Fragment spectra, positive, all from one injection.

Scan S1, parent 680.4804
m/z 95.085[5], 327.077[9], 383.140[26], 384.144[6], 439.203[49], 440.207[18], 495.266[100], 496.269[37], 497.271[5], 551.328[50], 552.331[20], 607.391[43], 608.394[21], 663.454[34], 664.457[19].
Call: Likely Tris(2,4-di-tert-butylphenyl)phosphate, CC(C)(C)c1ccc(OP(=O)(Oc2ccc(C(C)(C)C)cc2C(C)(C)C)Oc2ccc(C(C)(C)C)cc2C(C)(C)C)c(C(C)(C)C)c1 (C42H63O4P, [M+NH4]+). Class: Organic phosphoric acids and derivatives. Estimated probability 0.85. Observed at 549 s.
Possible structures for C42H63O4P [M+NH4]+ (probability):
- Tris(2,4-di-tert-butylphenyl)phosphate, CC(C)(C)c1ccc(OP(=O)(Oc2ccc(C(C)(C)C)cc2C(C)(C)C)Oc2ccc(C(C)(C)C)cc2C(C)(C)C)c(C(C)(C)C)c1 (0.85)
- none of these (0.15)
Peak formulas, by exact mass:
- 95.085: C7H11+
- 383.140: C22H24O4P+
- 439.203: C26H32O4P+
- 495.266: C30H40O4P+
- 551.328: C34H48O4P+
- 607.391: C38H56O4P+ (C4H11N lost)
- 663.454: C42H64O4P+ (NH3 lost)

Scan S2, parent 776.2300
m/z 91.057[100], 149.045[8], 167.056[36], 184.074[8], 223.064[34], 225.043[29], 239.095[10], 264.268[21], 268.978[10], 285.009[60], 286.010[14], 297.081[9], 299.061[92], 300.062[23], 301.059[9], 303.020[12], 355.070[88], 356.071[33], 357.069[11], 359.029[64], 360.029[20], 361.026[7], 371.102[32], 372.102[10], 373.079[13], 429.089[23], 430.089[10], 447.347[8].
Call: Reads as siloxane background ion. Estimated probability 0.95. Observed at 554 s.

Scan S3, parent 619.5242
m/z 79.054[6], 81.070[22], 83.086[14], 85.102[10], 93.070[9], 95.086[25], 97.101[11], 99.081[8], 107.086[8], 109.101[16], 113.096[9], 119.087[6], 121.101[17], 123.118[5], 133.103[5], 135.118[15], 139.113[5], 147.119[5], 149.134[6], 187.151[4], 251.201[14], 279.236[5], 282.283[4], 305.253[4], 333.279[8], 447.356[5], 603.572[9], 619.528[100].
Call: Ion formula probably C39H71O5+. This scan alone may not settle the call. Estimated probability 0.59. Observed at 548 s.
Peak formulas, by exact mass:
- 79.054: C6H7+
- 81.070: C6H9+
- 83.086: C6H11+
- 85.102: C6H13+
- 93.070: C7H9+
- 95.086: C7H11+
- 97.101: C7H13+
- 99.081: C6H11O+
- 107.086: C8H11+
- 109.101: C8H13+
- 113.096: C7H13O+
- 119.087: C9H11+
- 121.101: C9H13+
- 123.118: C9H15+
- 133.103: C10H13+
- 135.118: C10H15+
- 139.113: C9H15O+
- 251.201: C16H27O2+
- 333.279: C22H37O2+
- 619.528: C39H71O5+ (precursor)

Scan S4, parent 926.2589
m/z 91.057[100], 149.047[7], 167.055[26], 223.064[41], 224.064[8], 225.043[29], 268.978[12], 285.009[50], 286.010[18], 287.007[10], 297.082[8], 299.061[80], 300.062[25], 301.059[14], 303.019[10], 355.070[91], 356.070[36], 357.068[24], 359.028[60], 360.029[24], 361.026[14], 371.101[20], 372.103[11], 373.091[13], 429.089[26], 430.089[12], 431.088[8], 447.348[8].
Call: Reads as siloxane background ion. Estimated probability 0.95. Observed at 541 s.

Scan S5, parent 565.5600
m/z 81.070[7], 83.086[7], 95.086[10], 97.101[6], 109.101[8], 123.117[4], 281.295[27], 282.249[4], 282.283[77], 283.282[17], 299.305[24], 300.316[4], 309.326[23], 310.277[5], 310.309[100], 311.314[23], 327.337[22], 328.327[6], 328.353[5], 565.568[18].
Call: [M+H]+ of C36H72N2O2; probably N-[2-(hexadecanoylamino)ethyl]octadecanamide, CCCCCCCCCCCCCCCCCC(=O)NCCNC(=O)CCCCCCCCCCCCCCC or a near isomer. Estimated probability 0.72. Observed at 545 s.
Possible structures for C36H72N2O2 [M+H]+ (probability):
- N-[2-(hexadecanoylamino)ethyl]octadecanamide, CCCCCCCCCCCCCCCCCC(=O)NCCNC(=O)CCCCCCCCCCCCCCC (0.72)
- none of these (0.28)
Peak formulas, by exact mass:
- 81.070: C6H9+
- 83.086: C6H11+
- 95.086: C7H11+
- 97.101: C7H13+
- 109.101: C8H13+
- 123.117: C9H15+
- 281.295: C18H37N2+
- 299.305: C18H39N2O+
- 309.326: C20H41N2+
- 310.277: C19H36NO2+
- 310.309: C20H40NO+
- 327.337: C20H43N2O+
- 565.568: C36H73N2O2+ (precursor)

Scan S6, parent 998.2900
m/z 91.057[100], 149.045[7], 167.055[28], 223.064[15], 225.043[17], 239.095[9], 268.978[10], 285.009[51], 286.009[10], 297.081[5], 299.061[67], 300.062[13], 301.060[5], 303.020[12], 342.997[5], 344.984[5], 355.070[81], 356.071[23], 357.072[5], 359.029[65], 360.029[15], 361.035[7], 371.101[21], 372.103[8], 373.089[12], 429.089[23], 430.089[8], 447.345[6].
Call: Reads as siloxane background ion. Estimated probability 0.95. Observed at 538 s.

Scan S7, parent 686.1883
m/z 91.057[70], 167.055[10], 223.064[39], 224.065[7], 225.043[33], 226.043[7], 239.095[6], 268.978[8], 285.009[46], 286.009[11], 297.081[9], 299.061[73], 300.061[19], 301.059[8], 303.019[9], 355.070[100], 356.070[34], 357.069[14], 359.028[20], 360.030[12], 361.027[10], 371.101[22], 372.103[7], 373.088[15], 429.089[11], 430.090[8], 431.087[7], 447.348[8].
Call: Reads as siloxane background ion. Estimated probability 0.95. Observed at 547 s.

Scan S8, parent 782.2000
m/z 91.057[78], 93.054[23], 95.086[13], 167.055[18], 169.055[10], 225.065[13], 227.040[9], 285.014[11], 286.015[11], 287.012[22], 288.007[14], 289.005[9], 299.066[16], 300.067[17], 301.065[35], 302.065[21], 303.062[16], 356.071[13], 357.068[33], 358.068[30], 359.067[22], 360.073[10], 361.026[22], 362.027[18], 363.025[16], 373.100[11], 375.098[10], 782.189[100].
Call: By mass alone: 93.054 C3H9O3+. Observed at 536 s.

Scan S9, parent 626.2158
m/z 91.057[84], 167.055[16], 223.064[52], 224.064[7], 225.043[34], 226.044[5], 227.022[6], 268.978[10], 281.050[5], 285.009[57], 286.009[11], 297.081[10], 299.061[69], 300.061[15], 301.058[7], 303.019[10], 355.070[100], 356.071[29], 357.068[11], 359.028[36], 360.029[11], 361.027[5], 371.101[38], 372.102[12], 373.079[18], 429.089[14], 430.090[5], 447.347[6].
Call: Reads as siloxane background ion. Estimated probability 0.95. Observed at 546 s.

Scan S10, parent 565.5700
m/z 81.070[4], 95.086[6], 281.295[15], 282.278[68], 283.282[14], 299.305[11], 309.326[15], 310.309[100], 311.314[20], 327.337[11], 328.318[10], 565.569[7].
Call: [M+H]+ of C36H72N2O2; probably N-[2-(hexadecanoylamino)ethyl]octadecanamide, CCCCCCCCCCCCCCCCCC(=O)NCCNC(=O)CCCCCCCCCCCCCCC or a near isomer. Estimated probability 0.72. Observed at 538 s.
Possible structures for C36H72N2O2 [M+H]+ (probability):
- N-[2-(hexadecanoylamino)ethyl]octadecanamide, CCCCCCCCCCCCCCCCCC(=O)NCCNC(=O)CCCCCCCCCCCCCCC (0.72)
- none of these (0.28)
Peak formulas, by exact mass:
- 81.070: C6H9+
- 95.086: C7H11+
- 281.295: C18H37N2+
- 282.278: C18H36NO+
- 299.305: C18H39N2O+
- 309.326: C20H41N2+
- 310.309: C20H40NO+
- 327.337: C20H43N2O+
- 328.318: C20H42NO2+
- 565.569: C36H73N2O2+ (precursor)

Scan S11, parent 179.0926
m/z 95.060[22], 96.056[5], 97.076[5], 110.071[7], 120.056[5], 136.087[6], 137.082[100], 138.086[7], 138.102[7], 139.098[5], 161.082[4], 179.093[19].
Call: Ion C8H11N4O+, likely [M+H]+ of C8H10N4O; structure open. Estimated probability 0.84. Observed at 544 s.
Peak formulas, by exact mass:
- 95.060: C5H7N2+ (C3H4N2O lost)
- 96.056: C4H6N3+ (C4H5NO lost)
- 97.076: C5H9N2+ (C3H2N2O lost)
- 110.071: C5H8N3+ (C3H3NO lost)
- 120.056: C6H6N3+ (C2H5NO lost)
- 136.087: C7H10N3+ (HNCO lost)
- 137.082: C6H9N4+ (C2H2O lost)
- 161.082: C8H9N4+ (H2O lost)
- 179.093: C8H11N4O+ (precursor)

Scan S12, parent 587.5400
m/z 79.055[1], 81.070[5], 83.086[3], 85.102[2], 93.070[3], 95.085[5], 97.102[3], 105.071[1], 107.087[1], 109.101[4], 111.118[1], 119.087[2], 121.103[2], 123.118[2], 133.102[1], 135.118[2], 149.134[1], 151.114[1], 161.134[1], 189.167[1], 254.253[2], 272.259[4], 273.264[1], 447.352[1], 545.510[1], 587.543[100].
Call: Ranked ion formulas (unconfirmed): C39H71O3+, score 0.69; C34H71N2O5+, score 0.14. If right, neutral C39H70O3, [M+H]+. Assuming C39H71O3+: fragment formulas: 161.134 C12H17+, 149.134 C11H17+, 135.118 C10H15+, 133.102 C10H13+, 123.118 C9H15+, 121.103 C9H13+, 119.087 C9H11+, 111.118 C8H15+, 109.101 C8H13+, 107.087 C8H11+, 105.071 C8H9+, 97.102 C7H13+, 95.085 C7H11+, 93.070 C7H9+, 85.102 C6H13+, 83.086 C6H11+, 81.070 C6H9+, 79.055 C6H7+. Observed at 542 s.

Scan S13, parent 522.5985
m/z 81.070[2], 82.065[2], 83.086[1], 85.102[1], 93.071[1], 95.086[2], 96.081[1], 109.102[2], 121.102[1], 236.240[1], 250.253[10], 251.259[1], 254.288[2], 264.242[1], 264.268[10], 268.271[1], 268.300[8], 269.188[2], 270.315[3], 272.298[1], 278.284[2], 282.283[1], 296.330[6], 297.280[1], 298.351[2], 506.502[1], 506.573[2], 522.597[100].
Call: Composition C36H76N+; not identified further. Observed at 543 s.

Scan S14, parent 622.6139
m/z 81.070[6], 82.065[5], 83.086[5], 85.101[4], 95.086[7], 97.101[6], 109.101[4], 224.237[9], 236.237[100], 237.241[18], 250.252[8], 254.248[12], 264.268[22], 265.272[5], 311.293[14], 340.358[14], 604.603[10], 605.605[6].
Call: Ion C40H80NO3+, likely [M+H]+ of C40H79NO3; structure open. Estimated probability 0.99. Observed at 542 s.
Peak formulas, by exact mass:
- 81.070: C6H9+
- 82.065: C5H8N+
- 83.086: C6H11+
- 85.101: C6H13+
- 95.086: C7H11+
- 97.101: C7H13+
- 109.101: C8H13+
- 224.237: C15H30N+
- 236.237: C16H30N+
- 250.252: C17H32N+
- 254.248: C16H32NO+
- 264.268: C18H34N+
- 311.293: C20H39O2+
- 340.358: C22H46NO+
- 604.603: C40H78NO2+ (H2O lost)

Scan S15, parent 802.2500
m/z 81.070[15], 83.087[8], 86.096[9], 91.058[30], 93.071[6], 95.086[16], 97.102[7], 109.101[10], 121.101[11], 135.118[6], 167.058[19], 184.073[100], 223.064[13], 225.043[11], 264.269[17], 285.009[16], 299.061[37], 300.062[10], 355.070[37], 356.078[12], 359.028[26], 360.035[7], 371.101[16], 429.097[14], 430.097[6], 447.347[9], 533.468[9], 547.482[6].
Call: By mass alone: 135.118 C10H15+, 97.102 C7H13+, 93.071 C7H9+, 86.096 C5H12N+, 83.087 C6H11+. Observed at 536 s.

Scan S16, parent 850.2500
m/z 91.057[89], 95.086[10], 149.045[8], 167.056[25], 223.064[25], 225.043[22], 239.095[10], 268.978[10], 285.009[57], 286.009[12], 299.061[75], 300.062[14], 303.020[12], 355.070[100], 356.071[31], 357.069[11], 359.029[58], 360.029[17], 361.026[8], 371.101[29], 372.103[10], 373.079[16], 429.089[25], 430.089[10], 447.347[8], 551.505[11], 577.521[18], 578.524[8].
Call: Reads as siloxane background ion. Estimated probability 0.95. Observed at 532 s.

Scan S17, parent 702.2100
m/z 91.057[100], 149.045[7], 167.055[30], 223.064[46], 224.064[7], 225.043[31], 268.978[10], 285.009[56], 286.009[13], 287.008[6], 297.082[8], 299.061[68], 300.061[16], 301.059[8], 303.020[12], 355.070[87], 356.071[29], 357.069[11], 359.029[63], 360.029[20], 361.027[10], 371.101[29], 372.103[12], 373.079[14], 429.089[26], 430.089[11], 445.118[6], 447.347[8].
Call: Reads as siloxane background ion. Estimated probability 0.95. Observed at 541 s.

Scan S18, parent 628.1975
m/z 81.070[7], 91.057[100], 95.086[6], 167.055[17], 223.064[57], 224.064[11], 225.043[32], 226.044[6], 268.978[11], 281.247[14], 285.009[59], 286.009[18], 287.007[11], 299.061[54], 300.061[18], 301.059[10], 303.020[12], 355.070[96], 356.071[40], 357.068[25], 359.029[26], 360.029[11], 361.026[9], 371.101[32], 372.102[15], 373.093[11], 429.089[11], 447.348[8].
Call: Reads as siloxane background ion. Estimated probability 0.95. Observed at 543 s.

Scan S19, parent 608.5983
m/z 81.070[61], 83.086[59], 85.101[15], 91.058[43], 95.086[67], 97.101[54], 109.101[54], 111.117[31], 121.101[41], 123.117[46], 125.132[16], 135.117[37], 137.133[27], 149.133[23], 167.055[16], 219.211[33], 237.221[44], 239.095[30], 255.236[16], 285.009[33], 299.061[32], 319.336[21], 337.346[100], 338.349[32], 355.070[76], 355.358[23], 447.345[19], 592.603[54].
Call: By mass alone: 125.132 C9H17+, 111.117 C8H15+, 97.101 C7H13+, 85.101 C6H13+, 83.086 C6H11+. Observed at 556 s.

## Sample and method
Mass spectrometer: Q Exactive
Run details: run type: blank
Title: hair follicles propimycin detection
